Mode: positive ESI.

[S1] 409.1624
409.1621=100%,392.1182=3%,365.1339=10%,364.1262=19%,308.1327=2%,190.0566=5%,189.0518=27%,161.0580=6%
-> Best ion formula, uncertain: C22H26NaO6+. Estimated probability 0.53. RT = 5.5 min

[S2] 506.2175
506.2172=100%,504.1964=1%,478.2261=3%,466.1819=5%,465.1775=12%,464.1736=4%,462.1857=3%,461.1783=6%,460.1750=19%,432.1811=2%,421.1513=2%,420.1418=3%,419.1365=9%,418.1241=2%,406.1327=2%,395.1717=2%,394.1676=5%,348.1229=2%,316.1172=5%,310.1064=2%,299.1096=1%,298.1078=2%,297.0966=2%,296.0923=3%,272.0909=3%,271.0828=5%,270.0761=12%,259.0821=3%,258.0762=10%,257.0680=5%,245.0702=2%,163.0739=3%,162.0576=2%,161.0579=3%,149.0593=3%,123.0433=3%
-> Mass differences fit C2H6O to 460.1750. Likely formula C29H31NO7 ([M+H]+, ion C29H32NO7+). Estimated probability 0.75. RT = 4.5 min

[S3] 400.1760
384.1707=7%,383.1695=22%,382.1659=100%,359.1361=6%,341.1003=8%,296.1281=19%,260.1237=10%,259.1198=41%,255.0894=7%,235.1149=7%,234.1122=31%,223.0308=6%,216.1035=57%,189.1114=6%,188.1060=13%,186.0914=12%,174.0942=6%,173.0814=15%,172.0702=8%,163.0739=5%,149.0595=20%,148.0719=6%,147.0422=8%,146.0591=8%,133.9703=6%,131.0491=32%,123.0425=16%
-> Best ion formula, uncertain: C22H26NO6+. RT = 5.2 min

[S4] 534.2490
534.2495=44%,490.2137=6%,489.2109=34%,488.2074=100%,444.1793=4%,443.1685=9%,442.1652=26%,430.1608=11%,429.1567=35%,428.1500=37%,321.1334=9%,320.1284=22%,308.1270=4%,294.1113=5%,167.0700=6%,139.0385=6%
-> Mass differences fit C2H6O to 488.2074. Likely formula C31H35NO7 ([M+H]+, ion C31H36NO7+). Estimated probability 0.81. RT = 4.9 min

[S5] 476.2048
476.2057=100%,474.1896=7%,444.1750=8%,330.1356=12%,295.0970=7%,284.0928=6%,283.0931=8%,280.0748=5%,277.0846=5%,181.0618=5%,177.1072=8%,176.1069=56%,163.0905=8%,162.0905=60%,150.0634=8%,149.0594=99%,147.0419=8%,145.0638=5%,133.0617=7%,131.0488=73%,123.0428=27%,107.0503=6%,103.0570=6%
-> Best ion formula, uncertain: C28H30NO6+. Estimated probability 0.70. RT = 4.6 min

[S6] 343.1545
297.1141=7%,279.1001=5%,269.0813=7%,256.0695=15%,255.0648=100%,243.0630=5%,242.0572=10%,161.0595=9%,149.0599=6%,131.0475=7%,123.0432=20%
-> Best ion formula, uncertain: C20H23O5+. Estimated probability 0.76. RT = 5.2 min

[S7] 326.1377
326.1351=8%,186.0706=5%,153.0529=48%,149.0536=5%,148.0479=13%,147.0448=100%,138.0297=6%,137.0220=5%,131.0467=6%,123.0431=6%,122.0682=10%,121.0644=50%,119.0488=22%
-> By mass alone: 121.0644 C8H9O+. Tentative formulas, best first: C11H24N3O6S+ (95% of fragment height). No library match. RT = 5.0 min

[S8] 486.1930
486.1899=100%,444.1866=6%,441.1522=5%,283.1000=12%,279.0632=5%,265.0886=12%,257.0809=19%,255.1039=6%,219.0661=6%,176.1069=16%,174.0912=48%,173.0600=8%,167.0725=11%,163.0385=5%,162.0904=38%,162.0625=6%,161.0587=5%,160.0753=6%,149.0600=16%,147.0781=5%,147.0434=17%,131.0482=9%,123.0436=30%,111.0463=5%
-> Tentative formulas, best first: C20H33NNaO11+ (90% of fragment height); C26H29FNO7+ (87% of fragment height); C26H32NO6S+ (87% of fragment height). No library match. RT = 4.8 min

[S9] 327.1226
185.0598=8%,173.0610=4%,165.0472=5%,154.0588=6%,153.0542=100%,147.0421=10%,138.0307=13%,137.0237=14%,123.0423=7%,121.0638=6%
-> Best ion formula, uncertain: C19H19O5+. Estimated probability 0.75. RT = 4.6 min

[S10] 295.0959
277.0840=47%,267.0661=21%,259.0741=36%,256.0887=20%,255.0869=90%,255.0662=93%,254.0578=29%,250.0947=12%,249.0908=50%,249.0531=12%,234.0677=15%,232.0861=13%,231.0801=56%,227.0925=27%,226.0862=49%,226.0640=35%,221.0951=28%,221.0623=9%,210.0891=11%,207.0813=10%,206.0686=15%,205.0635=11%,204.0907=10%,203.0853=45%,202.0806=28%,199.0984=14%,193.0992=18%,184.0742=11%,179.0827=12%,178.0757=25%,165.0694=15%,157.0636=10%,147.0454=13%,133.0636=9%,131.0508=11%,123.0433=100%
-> Mass differences fit H2O to 277.0840, 2 H2O to 259.0741, CH2O2 to 249.0908, CH2O2 + H2O to 231.0801. No confident formula. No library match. RT = 5.5 min

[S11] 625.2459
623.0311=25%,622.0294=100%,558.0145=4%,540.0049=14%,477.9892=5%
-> Best ion formula, uncertain: C30H41O14+. This scan alone may not settle the call. Much of the strong signal is not assigned to this ion. RT = 5.4 min

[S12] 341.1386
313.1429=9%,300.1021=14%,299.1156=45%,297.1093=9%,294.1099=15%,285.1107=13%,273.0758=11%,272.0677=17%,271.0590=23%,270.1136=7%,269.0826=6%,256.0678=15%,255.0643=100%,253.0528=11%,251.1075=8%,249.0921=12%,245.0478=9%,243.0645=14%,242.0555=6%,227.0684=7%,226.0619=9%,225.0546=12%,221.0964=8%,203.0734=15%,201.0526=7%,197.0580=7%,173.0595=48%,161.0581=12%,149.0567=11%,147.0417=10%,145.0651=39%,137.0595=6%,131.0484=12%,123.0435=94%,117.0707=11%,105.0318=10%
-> Mass differences fit C5H8 to 273.0758. Best ion formula, uncertain: C20H21O5+. Estimated probability 0.82. RT = 5.6 min.
Structure candidates for C20H20O5 [M+H]+, most likely first: 0.19 CC1(C)Oc2ccc3c(c2CC1O)OC1c2ccc(O)cc2OCC31; 0.08 CC(C)=CCC12COc3cc(O)ccc3C1Oc1cc(O)c(O)cc12; 0.73 none of these

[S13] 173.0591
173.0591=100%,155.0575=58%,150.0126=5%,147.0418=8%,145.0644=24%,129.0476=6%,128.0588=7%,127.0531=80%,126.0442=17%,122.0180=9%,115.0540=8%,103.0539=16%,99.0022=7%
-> Mass differences fit CO to 145.0644, CH2O2 to 127.0531. Best ion formula, uncertain: C11H9O2+. The call may need more than this one scan. Estimated probability 0.78. RT = 4.7 min

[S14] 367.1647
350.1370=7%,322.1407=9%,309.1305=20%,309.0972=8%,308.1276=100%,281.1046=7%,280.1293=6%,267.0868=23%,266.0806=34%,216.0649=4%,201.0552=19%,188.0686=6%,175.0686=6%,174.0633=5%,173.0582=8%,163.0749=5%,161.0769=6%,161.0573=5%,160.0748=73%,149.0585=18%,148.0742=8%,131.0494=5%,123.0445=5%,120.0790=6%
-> Likely formula C21H22N2O4 ([M+H]+, ion C21H23N2O4+). Estimated probability 0.74. RT = 5.1 min

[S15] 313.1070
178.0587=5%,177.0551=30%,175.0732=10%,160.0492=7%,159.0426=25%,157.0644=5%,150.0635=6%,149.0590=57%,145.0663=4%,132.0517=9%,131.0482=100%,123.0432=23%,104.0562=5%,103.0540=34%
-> Likely formula C18H16O5 ([M+H]+, ion C18H17O5+). Estimated probability 0.73. RT = 4.6 min

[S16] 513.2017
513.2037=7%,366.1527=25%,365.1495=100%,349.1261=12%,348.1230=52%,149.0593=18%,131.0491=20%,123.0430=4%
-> Tentative formulas, best first: C22H33N4O8S+ (95% of fragment height); C20H38N2O9PS+ (97% of fragment height). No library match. RT = 5.5 min

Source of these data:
Source given for the study: food metagenome
MS platform: maXis
Preparation in this study: Ethanol extraction of food; C18 reversed-phase UHPLC, Bruker maXis Impact QTOF, positive polarity LC-MS/MS.
Study design: Untargeted LC-MS/MS metabolomics of commercial candy and confectionery products from the Global FoodOmics project. Each food item is extracted with ethanol and compared across product types; blanks and a standard mix are included.
Sample metadata: extract: ethanol; material: Betel_nut_leaf; method: C18 RP-UHPLC, positive mode, maXis Impact
Data set: GFOP - Food - Plate23 candy complex
